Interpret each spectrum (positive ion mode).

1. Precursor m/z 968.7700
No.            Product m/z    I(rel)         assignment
1              311.201        4.7            C21H27O2+
2              337.263        14.7
3              621.515        6.1
4              623.520        100.0          C45H67O+
5              624.207        4.1
6              625.544        5.7
7              647.553        75.5           C48H71+
8              649.577        5.9            C41H77O5+
9              671.516        12.5
10             697.554        5.0            C48H73O3+
11             933.776        4.3
12             951.779        67.6
Annotation: Ion C63H102NO6+, likely [M+NH4]+ of C63H98O6; structure open. This scan alone may not settle the call. RT 67.9 min.

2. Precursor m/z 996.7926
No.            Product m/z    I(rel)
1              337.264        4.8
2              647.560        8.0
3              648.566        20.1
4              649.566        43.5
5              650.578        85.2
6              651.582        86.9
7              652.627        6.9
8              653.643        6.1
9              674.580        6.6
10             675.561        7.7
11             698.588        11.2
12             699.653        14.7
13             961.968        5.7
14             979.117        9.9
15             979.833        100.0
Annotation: Ion formula probably C65H104NO6+. What was isolated is the M+2 isotope of that ion. RT 68.0 min.

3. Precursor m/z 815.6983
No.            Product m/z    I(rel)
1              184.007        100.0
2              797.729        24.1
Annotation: Ion formula probably C47H96N2O6P+. RT 68.3 min.

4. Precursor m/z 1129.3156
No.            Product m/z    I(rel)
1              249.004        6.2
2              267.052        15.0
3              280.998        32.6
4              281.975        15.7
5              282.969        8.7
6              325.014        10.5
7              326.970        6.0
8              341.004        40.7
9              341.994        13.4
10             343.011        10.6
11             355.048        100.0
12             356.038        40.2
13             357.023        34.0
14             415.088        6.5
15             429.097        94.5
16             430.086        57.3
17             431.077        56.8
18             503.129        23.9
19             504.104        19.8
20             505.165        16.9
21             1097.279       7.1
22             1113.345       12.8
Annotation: Likely siloxane background ion. This scan alone may not settle the call. RT 68.5 min.

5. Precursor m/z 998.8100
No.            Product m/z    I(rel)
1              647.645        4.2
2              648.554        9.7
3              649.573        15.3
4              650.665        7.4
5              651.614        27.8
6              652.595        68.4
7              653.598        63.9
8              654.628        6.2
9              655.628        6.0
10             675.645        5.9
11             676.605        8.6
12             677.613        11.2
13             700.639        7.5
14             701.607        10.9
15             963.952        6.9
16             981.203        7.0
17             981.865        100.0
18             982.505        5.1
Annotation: Ion formula probably C65H106NO6+. What was isolated is the M+2 isotope of that ion. RT 68.7 min.

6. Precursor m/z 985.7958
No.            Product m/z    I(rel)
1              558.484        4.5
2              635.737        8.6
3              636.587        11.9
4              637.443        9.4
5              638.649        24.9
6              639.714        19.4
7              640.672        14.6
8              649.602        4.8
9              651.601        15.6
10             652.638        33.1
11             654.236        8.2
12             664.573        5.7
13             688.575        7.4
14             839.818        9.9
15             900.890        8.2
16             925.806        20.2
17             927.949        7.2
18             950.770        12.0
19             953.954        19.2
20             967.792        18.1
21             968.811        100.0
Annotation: Ion formula probably C63H105N2O6+. Another ion of the same compound would help confirm this. RT 68.8 min.

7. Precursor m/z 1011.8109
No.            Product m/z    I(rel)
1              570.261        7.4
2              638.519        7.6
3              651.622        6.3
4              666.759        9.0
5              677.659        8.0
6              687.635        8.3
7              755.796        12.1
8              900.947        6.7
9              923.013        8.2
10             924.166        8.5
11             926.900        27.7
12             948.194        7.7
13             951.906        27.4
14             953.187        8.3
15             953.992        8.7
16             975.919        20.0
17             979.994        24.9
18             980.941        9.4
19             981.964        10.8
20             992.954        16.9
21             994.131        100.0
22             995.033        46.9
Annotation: Ion formula probably C65H107N2O6+. Another ion of the same compound would help confirm this. Some main peaks are unassigned, so the spectrum may be mixed. RT 68.8 min.

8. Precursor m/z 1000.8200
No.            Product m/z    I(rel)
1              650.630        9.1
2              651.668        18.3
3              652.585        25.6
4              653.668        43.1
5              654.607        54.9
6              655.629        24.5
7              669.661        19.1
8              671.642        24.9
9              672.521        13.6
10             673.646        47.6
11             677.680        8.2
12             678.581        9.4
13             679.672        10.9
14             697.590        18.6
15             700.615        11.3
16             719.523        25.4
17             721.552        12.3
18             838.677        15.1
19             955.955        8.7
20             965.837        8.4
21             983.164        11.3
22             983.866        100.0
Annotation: Ion formula probably C65H108NO6+. What was isolated is the M+2 isotope of that ion. RT 68.9 min.

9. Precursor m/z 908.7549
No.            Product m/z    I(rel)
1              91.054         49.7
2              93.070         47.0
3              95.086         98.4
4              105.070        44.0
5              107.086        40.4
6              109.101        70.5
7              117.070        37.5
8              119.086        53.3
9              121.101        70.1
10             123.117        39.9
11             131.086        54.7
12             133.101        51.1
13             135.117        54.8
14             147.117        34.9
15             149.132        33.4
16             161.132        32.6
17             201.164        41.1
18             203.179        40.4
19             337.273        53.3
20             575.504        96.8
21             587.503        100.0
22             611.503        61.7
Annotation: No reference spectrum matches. No formula scored well. Fragments with one fitting formula: 161.132 C12H17+, 149.132 C11H17+, 147.117 C11H15+, 135.117 C10H15+, 133.101 C10H13+, 131.086 C10H11+, 123.117 C9H15+, 121.101 C9H13+, 119.086 C9H11+, 117.070 C9H9+, 109.101 C8H13+, 107.086 C8H11+, 105.070 C8H9+, 95.086 C7H11+, 93.070 C7H9+, 91.054 C7H7+. RT 68.9 min.

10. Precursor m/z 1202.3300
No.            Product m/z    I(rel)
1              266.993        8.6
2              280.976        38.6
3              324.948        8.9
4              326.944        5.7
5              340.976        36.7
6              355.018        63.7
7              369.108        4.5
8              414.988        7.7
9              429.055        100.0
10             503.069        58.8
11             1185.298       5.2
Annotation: Likely siloxane background ion. This scan alone may not settle the call. RT 69.1 min.

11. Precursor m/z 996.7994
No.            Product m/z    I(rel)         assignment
1              313.315        4.3
2              339.296        4.1
3              623.565        10.2           C42H73NO2+•
4              647.653        4.3
5              649.616        20.9
6              651.642        100.0          C46H83O+
7              653.652        7.0
8              675.618        33.2           C43H81NO4+•
9              697.622        10.8
10             723.672        4.2
11             979.865        68.4
Annotation: Ion formula probably C65H106NO6+. Class: Glycerolipids. RT 69.1 min.

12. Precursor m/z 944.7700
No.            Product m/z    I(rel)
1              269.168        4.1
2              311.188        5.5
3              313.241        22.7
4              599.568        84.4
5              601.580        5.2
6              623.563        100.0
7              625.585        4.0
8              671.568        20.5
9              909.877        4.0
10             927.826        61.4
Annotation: Ion formula probably C61H102NO6+. RT 69.1 min.

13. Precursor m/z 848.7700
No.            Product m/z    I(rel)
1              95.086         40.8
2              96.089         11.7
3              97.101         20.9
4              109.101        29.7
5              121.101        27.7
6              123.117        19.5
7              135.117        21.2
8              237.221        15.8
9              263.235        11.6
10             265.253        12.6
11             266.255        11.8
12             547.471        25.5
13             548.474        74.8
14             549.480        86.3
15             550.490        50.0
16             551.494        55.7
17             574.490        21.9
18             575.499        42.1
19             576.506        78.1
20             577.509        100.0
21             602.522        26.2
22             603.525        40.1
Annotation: Composition C53H102NO6+; not identified further. RT 69.2 min.

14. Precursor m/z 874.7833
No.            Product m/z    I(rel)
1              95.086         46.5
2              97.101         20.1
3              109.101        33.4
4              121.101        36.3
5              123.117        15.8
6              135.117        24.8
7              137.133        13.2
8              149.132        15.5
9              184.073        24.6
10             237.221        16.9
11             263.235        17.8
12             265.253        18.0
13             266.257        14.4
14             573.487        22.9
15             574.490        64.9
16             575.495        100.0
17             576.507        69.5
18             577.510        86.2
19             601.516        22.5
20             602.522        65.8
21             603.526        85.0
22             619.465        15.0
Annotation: Ion formula probably C55H104NO6+. This scan alone may not settle the call. RT 69.3 min.

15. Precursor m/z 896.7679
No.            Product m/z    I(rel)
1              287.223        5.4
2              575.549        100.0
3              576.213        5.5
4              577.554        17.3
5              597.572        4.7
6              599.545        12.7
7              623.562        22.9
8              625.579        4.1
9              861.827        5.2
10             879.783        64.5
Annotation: Ion formula probably C57H102NO6+. RT 69.4 min.

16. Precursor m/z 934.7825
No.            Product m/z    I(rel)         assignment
1              91.054         46.4           C7H7+
2              93.070         47.7           C7H9+
3              95.086         100.0          C7H11+
4              97.101         30.1           C7H13+
5              105.070        39.6           C8H9+
6              107.085        33.6           C8H11+
7              109.101        64.8           C8H13+
8              117.070        26.0           C9H9+
9              119.085        44.1           C9H11+
10             121.101        50.7           C9H13+
11             123.117        28.4           C9H15+
12             129.069        21.3           C10H9+
13             131.085        48.6           C10H11+
14             133.101        34.2           C10H13+
15             135.117        49.2           C10H15+
16             145.101        21.1           C11H13+
17             149.132        23.0           C11H17+
18             159.117        22.1           C12H15+
19             161.132        20.9           C12H17+
20             171.116        20.4           C13H15+
21             589.518        31.2           C38H69O4+
22             934.795        24.6           precursor
Annotation: Ion formula probably C60H104NO6+. RT 69.4 min.

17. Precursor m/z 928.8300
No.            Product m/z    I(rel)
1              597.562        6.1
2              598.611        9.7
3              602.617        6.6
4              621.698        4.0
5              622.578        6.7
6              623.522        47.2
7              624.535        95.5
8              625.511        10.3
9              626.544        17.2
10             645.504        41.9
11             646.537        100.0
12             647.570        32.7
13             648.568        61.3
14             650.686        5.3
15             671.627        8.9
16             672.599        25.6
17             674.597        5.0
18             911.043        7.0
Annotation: Composition C59H110NO6+; not identified further. RT 69.5 min.

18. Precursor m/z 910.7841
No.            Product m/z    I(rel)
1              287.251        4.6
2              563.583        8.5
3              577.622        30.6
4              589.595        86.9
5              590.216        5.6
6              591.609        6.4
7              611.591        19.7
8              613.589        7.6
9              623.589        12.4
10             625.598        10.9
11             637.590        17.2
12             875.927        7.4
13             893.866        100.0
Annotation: Ion formula probably C58H104NO6+. RT 69.8 min.

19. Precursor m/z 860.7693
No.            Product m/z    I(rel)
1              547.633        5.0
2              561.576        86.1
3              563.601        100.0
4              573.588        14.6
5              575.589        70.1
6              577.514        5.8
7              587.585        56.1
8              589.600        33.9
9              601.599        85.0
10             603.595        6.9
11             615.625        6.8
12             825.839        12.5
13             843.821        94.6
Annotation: Ion formula probably C54H102NO6+. RT 69.8 min.

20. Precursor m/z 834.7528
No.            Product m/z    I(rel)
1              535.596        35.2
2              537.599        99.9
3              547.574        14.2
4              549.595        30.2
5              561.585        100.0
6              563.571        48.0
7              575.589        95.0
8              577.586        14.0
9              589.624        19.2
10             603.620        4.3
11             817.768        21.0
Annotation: Ion formula probably C52H100NO6+. RT 69.8 min.

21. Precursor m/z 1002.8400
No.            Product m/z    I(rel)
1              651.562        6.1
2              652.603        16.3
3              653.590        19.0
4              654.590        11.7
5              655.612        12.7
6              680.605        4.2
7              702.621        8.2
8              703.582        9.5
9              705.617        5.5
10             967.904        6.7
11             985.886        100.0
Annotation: Ion formula probably C65H110NO6+. What was isolated is the M+2 isotope of that ion. RT 69.8 min.

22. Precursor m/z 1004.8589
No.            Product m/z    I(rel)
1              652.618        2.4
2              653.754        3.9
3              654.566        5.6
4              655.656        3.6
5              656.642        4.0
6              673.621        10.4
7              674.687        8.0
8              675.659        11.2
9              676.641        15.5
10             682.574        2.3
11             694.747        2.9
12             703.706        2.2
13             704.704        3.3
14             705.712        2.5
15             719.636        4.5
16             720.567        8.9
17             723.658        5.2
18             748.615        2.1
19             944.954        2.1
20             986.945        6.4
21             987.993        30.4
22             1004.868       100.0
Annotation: Ion formula probably C65H114NO6+. RT 69.9 min.

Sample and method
Organism: Mus musculus
MS platform: LTQ Orbitrap Velos
Material: lung
Method: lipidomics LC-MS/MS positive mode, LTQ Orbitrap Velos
Time: 7 days
Dataset: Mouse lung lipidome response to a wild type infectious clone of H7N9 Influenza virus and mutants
Tags: omics, lipidomics, H7N9
